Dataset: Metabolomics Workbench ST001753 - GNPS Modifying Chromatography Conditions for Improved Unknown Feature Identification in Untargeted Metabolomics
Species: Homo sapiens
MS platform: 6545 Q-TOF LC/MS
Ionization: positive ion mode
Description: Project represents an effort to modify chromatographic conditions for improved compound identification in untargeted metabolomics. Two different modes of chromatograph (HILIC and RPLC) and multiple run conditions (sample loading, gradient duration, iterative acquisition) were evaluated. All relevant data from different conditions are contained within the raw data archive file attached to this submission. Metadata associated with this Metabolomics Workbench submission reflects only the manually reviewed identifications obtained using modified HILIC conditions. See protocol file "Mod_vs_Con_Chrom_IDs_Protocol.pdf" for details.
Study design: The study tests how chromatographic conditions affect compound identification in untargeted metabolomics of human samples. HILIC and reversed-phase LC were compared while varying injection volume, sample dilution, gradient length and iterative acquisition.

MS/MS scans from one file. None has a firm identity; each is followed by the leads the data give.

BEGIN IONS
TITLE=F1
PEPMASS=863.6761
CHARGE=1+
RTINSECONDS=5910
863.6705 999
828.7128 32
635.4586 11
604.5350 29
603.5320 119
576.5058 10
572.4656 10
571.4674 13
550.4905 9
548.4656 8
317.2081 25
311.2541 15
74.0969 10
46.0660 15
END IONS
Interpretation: Small ions: 74.0969 C4H12N+, 46.0660 C2H8N+. No formula scored well. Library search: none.

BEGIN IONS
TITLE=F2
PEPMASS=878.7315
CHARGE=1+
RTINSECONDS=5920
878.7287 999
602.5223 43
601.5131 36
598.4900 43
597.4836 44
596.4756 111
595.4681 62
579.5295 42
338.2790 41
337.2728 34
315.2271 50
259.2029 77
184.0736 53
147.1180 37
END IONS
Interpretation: No formula scored well. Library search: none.

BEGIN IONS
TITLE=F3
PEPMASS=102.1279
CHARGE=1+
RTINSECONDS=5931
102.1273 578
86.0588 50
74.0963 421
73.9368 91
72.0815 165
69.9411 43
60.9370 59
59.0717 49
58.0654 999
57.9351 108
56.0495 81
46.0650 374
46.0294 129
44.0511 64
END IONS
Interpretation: Likely Triethylamine, CCN(CC)CC (C6H15N, [M+H]+). Class: Organonitrogen compounds.
Peak assignments: m/z 46.0650 C2H8N+ loss of C4H8; m/z 58.0654 C3H8N+ loss of C3H8; m/z 72.0815 C4H10N+ loss of C2H6; m/z 74.0963 C4H12N+ loss of C2H4; m/z 102.1273 C6H16N+ (precursor)
Structure candidates for C6H15N [M+H]+, most likely first: 0.79 Triethylamine, CCN(CC)CC; 0.21 other

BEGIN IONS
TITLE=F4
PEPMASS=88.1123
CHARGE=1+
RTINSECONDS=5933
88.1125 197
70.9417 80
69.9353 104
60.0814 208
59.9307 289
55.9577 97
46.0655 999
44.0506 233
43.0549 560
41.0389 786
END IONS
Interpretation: C5H14N+; most likely C5H13N as [M+H]+. No structure assigned. Class: Organonitrogen compounds.
Peak assignments: m/z 41.0389 C3H5+ loss of C2H9N; m/z 43.0549 C3H7+ loss of C2H7N; m/z 44.0506 C2H6N+ loss of C3H8; m/z 46.0655 C2H8N+ loss of C3H6; m/z 60.0814 C3H10N+ loss of C2H4; m/z 88.1125 C5H14N+ (precursor)
Structure candidates for C5H13N [M+H]+, most likely first: 0.16 N-ethylpropan-1-amine, CCCNCC; 0.08 N,N-dimethylpropan-1-amine, CCCN(C)C; 0.04 N-ethylpropan-2-amine, CCNC(C)C; 0.03 methanidyl-methyl-propan-2-ylazanium, [CH2-][NH+](C)C(C)C; 0.69 other

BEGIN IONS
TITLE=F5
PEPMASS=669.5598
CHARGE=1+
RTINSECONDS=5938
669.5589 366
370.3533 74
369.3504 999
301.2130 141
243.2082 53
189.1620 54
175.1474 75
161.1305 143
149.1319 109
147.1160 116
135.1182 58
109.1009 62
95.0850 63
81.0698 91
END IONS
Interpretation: Small ions: 149.1319 C11H17+, 147.1160 C11H15+, 109.1009 C8H13+, 95.0850 C7H11+, 81.0698 C6H9+. No formula scored well. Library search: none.

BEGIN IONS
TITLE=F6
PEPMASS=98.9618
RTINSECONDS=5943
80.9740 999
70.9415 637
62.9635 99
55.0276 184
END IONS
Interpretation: Likely inorganic or metal-containing ion. This scan alone may not settle the call.

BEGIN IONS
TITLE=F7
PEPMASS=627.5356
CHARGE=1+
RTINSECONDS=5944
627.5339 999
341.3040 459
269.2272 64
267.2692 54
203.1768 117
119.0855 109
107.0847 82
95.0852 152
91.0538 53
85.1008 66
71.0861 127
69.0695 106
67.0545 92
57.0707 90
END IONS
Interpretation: Tentative composition C41H71O4+.
Peak assignments: m/z 57.0707 C4H9+; m/z 67.0545 C5H7+; m/z 69.0695 C5H9+; m/z 71.0861 C5H11+; m/z 85.1008 C6H13+; m/z 91.0538 C7H7+; m/z 95.0852 C7H11+; m/z 107.0847 C8H11+; m/z 119.0855 C9H11+; m/z 267.2692 C18H35O+; m/z 269.2272 C20H29+; m/z 341.3040 C21H41O3+; m/z 627.5339 C41H71O4+ (precursor)

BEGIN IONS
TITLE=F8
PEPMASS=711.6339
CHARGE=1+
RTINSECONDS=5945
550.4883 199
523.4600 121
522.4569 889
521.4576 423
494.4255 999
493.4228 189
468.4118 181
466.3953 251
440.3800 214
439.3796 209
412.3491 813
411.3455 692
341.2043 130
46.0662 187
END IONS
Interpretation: Small ions: 46.0662 C2H8N+. No formula scored well. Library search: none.

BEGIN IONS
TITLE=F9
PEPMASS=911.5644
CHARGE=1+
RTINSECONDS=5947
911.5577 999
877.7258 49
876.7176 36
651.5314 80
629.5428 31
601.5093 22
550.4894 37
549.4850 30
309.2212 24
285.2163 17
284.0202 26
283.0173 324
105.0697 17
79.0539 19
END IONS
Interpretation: Likely the lipid PI 38:3 (C47H85O13P, [M+Na]+).
Peak assignments: m/z 79.0539 C6H7+; m/z 105.0697 C8H9+; m/z 283.0173 C6H13NaO9P+; m/z 285.2163 C18H30NaO+; m/z 309.2212 C22H29O+; m/z 911.5577 C47H85NaO13P+ (precursor)

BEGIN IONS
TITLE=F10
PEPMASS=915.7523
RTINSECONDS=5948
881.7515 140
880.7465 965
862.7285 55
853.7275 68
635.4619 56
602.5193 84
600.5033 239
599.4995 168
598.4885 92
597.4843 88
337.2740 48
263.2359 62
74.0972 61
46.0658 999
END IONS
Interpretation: Small ions: 74.0972 C4H12N+, 46.0658 C2H8N+. No formula scored well. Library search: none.

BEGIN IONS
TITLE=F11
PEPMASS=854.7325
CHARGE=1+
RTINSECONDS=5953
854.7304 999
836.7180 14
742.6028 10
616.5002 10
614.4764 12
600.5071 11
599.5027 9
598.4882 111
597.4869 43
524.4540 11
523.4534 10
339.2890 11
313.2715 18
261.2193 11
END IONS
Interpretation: Neutral losses: H2O to 836.7180. No formula scored well. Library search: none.

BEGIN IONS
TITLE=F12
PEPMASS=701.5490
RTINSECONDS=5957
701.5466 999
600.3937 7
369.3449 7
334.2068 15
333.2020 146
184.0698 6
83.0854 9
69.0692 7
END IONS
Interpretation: C45H74NaO4+; most likely C45H74O4 as [M+Na]+. No structure assigned. This scan alone may not settle the call.
Peak assignments: m/z 69.0692 C5H9+; m/z 83.0854 C6H11+; m/z 333.2020 C18H30NaO4+; m/z 701.5466 C45H74NaO4+ (precursor)

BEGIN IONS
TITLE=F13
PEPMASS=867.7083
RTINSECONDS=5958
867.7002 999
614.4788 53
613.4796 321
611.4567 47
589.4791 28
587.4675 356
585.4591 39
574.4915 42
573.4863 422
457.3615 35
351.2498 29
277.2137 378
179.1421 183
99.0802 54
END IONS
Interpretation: No formula scored well. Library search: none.

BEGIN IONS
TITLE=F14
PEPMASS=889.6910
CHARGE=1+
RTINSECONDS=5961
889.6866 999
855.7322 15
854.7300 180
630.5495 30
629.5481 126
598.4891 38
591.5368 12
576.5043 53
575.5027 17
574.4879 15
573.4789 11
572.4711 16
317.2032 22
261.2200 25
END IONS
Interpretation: The ion is C55H94NaO7+. Class: Glycerolipids. This ion alone may not settle the call.
Peak assignments: m/z 591.5368 C38H71O4+; m/z 598.4891 C37H67NaO4+•; m/z 889.6866 C55H94NaO7+ (precursor)

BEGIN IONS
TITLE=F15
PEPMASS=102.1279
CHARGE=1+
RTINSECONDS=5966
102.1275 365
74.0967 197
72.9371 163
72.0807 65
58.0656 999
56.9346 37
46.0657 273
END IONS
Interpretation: Likely Triethylamine, CCN(CC)CC (C6H15N, [M+H]+). Class: Organonitrogen compounds.
Peak assignments: m/z 46.0657 C2H8N+ loss of C4H8; m/z 58.0656 C3H8N+ loss of C3H8; m/z 72.0807 C4H10N+ loss of C2H6; m/z 74.0967 C4H12N+ loss of C2H4; m/z 102.1275 C6H16N+ (precursor)
Structure candidates for C6H15N [M+H]+, most likely first: 0.79 Triethylamine, CCN(CC)CC; 0.21 other

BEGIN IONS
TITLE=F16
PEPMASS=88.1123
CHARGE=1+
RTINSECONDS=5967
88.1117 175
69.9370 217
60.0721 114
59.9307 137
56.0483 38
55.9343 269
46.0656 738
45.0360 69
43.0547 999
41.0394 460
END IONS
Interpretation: C5H14N+; most likely C5H13N as [M+H]+. No structure assigned. Class: Organonitrogen compounds.
Peak assignments: m/z 41.0394 C3H5+ loss of C2H9N; m/z 43.0547 C3H7+ loss of C2H7N; m/z 46.0656 C2H8N+ loss of C3H6; m/z 88.1117 C5H14N+ (precursor)
Structure candidates for C5H13N [M+H]+, most likely first: 0.16 N-ethylpropan-1-amine, CCCNCC; 0.08 N,N-dimethylpropan-1-amine, CCCN(C)C; 0.04 N-ethylpropan-2-amine, CCNC(C)C; 0.03 methanidyl-methyl-propan-2-ylazanium, [CH2-][NH+](C)C(C)C; 0.69 other

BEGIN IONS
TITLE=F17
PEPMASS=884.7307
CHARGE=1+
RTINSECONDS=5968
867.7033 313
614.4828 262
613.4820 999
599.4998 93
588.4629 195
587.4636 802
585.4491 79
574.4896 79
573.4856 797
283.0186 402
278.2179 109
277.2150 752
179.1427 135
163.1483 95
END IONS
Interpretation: Tentative composition C55H98NO7+.
Peak assignments: m/z 163.1483 C12H19+; m/z 179.1427 C12H19O+; m/z 277.2150 C18H29O2+; m/z 573.4856 C37H65O4+; m/z 585.4491 C37H61O5+; m/z 587.4636 C37H63O5+; m/z 588.4629 C36H62NO5+; m/z 599.4998 C39H67O4+; m/z 613.4820 C39H65O5+; m/z 867.7033 C55H95O7+ loss of NH3

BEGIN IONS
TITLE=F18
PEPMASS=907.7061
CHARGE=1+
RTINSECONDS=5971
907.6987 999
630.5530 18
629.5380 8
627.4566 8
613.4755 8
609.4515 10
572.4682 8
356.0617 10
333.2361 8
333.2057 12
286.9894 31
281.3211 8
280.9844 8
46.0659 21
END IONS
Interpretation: Tentative composition C55H96NaO8+. This ion alone may not settle the call.

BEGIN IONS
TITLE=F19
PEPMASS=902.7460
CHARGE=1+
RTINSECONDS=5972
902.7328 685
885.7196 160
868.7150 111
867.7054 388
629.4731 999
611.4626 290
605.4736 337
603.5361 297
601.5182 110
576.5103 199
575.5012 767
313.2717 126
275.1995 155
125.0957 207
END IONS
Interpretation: Tentative composition C55H100NO8+.
Peak assignments: m/z 125.0957 C8H13O+; m/z 275.1995 C18H27O2+; m/z 313.2717 C19H37O3+; m/z 575.5012 C37H67O4+; m/z 576.5103 C37H68O4+•; m/z 601.5182 C39H69O4+; m/z 603.5361 C39H71O4+; m/z 605.4736 C37H65O6+; m/z 629.4731 C39H65O6+; m/z 867.7054 C55H95O7+ loss of H2O + NH3; m/z 868.7150 C55H96O7+•; m/z 885.7196 C55H97O8+ loss of NH3; m/z 902.7328 C55H100NO8+ (precursor)

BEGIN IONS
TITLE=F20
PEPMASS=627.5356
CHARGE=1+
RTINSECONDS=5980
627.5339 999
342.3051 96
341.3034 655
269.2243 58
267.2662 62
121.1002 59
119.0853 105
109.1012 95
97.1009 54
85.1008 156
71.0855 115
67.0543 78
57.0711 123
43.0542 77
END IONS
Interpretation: Small ions: 119.0853 C9H11+, 109.1012 C8H13+, 97.1009 C7H13+, 85.1008 C6H13+, 71.0855 C5H11+, 67.0543 C5H7+, 43.0542 C3H7+. No formula scored well. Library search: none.

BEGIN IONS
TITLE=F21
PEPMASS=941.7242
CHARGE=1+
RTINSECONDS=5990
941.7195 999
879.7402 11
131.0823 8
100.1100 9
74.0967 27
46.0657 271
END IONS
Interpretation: Small ions: 74.0967 C4H12N+, 46.0657 C2H8N+. No formula scored well. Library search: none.

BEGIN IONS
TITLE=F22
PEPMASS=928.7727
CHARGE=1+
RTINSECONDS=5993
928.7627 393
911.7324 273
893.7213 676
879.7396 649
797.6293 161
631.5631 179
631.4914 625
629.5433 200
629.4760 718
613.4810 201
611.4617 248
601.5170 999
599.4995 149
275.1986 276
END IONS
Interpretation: No formula scored well. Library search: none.

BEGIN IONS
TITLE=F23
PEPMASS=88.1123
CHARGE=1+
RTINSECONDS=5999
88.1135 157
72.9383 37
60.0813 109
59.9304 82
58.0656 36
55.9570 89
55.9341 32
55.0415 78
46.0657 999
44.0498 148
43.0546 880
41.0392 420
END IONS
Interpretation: C5H14N+; most likely C5H13N as [M+H]+. No structure assigned. Class: Organonitrogen compounds.
Peak assignments: m/z 41.0392 C3H5+ loss of C2H9N; m/z 43.0546 C3H7+ loss of C2H7N; m/z 44.0498 C2H6N+ loss of C3H8; m/z 46.0657 C2H8N+ loss of C3H6; m/z 60.0813 C3H10N+ loss of C2H4
Structure candidates for C5H13N [M+H]+, most likely first: 0.16 N-ethylpropan-1-amine, CCCNCC; 0.08 N,N-dimethylpropan-1-amine, CCCN(C)C; 0.04 N-ethylpropan-2-amine, CCNC(C)C; 0.03 methanidyl-methyl-propan-2-ylazanium, [CH2-][NH+](C)C(C)C; 0.69 other

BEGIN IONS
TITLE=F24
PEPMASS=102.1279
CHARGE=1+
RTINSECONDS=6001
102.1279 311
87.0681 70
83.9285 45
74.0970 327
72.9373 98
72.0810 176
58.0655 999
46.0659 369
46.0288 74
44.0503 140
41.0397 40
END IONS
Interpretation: Likely Triethylamine, CCN(CC)CC (C6H15N, [M+H]+). Class: Organonitrogen compounds.
Peak assignments: m/z 41.0397 C3H5+ loss of C3H11N; m/z 44.0503 C2H6N+ loss of C4H10; m/z 46.0659 C2H8N+ loss of C4H8; m/z 58.0655 C3H8N+ loss of C3H8; m/z 72.0810 C4H10N+ loss of C2H6; m/z 74.0970 C4H12N+ loss of C2H4; m/z 102.1279 C6H16N+ (precursor)
Structure candidates for C6H15N [M+H]+, most likely first: 0.80 Triethylamine, CCN(CC)CC; 0.20 other

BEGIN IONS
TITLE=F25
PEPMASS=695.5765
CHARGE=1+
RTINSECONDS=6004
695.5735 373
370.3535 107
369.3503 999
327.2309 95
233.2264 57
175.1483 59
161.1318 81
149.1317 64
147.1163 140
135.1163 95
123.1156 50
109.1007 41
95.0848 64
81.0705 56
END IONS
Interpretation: Small ions: 161.1318 C12H17+, 149.1317 C11H17+, 147.1163 C11H15+, 135.1163 C10H15+, 81.0705 C6H9+. No formula scored well. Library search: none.

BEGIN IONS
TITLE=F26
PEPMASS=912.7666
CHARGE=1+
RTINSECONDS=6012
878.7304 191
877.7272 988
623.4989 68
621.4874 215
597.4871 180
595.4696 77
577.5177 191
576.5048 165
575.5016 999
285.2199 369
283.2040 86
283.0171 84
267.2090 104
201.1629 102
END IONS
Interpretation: Tentative composition C57H102NO7+.
Peak assignments: m/z 201.1629 C15H21+; m/z 267.2090 C20H27+; m/z 283.2040 C20H27O+; m/z 285.2199 C20H29O+; m/z 575.5016 C37H67O4+; m/z 577.5177 C37H69O4+; m/z 595.4696 C39H63O4+; m/z 597.4871 C39H65O4+; m/z 623.4989 C41H67O4+; m/z 877.7272 C57H97O6+ loss of H2O + NH3

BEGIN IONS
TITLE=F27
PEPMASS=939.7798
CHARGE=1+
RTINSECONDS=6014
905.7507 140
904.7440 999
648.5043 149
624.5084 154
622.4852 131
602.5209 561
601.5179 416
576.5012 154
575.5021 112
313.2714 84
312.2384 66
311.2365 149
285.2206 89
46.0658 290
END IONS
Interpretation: Neutral losses: H2O + NH3 to 904.7440. Small ions: 46.0658 C2H8N+. No formula scored well. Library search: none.

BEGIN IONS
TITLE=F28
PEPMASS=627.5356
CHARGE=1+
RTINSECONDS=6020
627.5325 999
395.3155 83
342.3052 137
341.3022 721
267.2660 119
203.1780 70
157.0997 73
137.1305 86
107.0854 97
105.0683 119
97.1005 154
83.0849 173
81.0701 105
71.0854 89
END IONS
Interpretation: Small ions: 107.0854 C8H11+, 97.1005 C7H13+, 83.0849 C6H11+, 81.0701 C6H9+, 71.0854 C5H11+. No formula scored well. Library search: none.

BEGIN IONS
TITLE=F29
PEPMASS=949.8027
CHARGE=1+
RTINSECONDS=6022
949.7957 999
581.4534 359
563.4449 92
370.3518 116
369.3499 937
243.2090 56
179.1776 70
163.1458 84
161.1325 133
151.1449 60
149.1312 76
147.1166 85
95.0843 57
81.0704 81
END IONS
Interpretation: Small ions: 161.1325 C12H17+, 147.1166 C11H15+, 81.0704 C6H9+. No formula scored well. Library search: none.
